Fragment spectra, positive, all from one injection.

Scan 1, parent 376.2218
120.081 100 [C8H10N+] | 124.113 17 [C8H14N+] | 129.102 29 [C6H13N2O+] | 136.076 16 [C8H10NO+] | 137.064 18 | 166.085 19 [C9H12NO2+] | 169.135 26 | 170.060 22 [C11H8NO+] | 172.114 55 | 183.077 14 [C11H9N3+•] | 188.073 15 | 197.126 19 | 217.136 91 | 218.140 18 | 219.148 45 [C13H19N2O+] | 227.968 13 | 229.157 50 | 232.759 13 | 240.094 17 | 249.122 18 [C13H17N2O3+] | 263.138 34 [C14H19N2O3+] | 287.114 13 [C16H17NO4+•] | 295.193 14 | 297.093 17 | 331.205 17 | 335.218 14 [C18H29N3O3+•] | 337.185 17 | 374.265 15
Interpretation: Ion C20H30N3O4+, likely [M+H]+ of C20H29N3O4; structure open. RT = 4.1 min.
Ranked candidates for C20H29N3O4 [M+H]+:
Phe-Pro-Ile, CCC(C)C(NC(=O)C1CCCN1C(=O)C(N)Cc1ccccc1)C(=O)O, p=0.23
Leu-Pro-Phe, CC(C)CC(N)C(=O)N1CCCC1C(=O)NC(Cc1ccccc1)C(=O)O, p=0.10
other, p=0.67

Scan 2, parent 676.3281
141.105 11 | 145.059 11 | 157.134 54 | 166.085 16 [C9H12NO2+] | 185.092 15 [C8H13N2O3+] | 185.128 39 [C9H17N2O2+] | 185.157 11 | 201.121 13 | 203.077 11 [C6H11N4O4+] | 213.087 14 | 229.113 16 [C5H17N4O6+] | 230.077 31 | 231.075 12 [C12H11N2O3+] | 263.137 100 | 264.140 21 | 268.106 15 [C15H14N3O2+] | 277.138 11 | 285.151 15 | 288.155 13 | 299.175 19 [C18H23N2O2+] | 326.140 11 | 343.161 15 | 370.090 11 | 378.162 24 | 397.165 12 | 414.198 30 | 464.249 11 | 492.214 15
Interpretation: Ion C31H46N7O10+, likely [M+H]+ of C31H45N7O10; structure open. A better scan would help confirm this. RT = 4.1 min

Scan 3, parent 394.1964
103.050 12 [C3H7N2O2+] | 110.018 15 | 112.090 12 | 120.082 44 | 138.091 12 [C8H12NO+] | 156.073 16 | 156.104 39 | 166.083 19 | 167.118 17 [C9H15N2O+] | 168.116 13 | 181.069 13 [C6H13O6+] | 181.097 12 [C9H13N2O2+] | 201.123 100 [C9H17N2O3+] | 213.099 20 [C10H15NO4+•] | 217.096 19 [C12H13N2O2+] | 225.132 13 [C9H21O6+] | 226.123 14 | 233.099 20 | 249.119 26 | 265.104 13 | 273.126 19 [C18H15N3+•] | 288.095 13 | 295.097 13 | 303.183 15 [C18H25NO3+•] | 308.198 16 [C18H28O4+•] | 314.132 20 [C13H20N3O6+] | 326.144 18 [C15H22N2O6+•] | 329.183 15
Interpretation: Best ion formula, uncertain: C19H28N3O6+. RT = 4.1 min.
Ranked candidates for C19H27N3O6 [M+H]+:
Glu-Val-Phe, CC(C)C(NC(=O)C(N)CCC(=O)O)C(=O)NC(Cc1ccccc1)C(=O)O, p=0.05
Asp-Leu-Phe, CC(C)CC(NC(=O)C(N)CC(=O)O)C(=O)NC(Cc1ccccc1)C(=O)O, p=0.05
other, p=0.90

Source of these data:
Listed for the study as a whole: Homo sapiens, Rattus norvegicus
Mass spectrometer: maXis
Preparation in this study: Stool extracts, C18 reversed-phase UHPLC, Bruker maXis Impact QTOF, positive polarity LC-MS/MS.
Method: C18 RP-UHPLC, positive mode, Bruker maXis Impact
Material: stool
Data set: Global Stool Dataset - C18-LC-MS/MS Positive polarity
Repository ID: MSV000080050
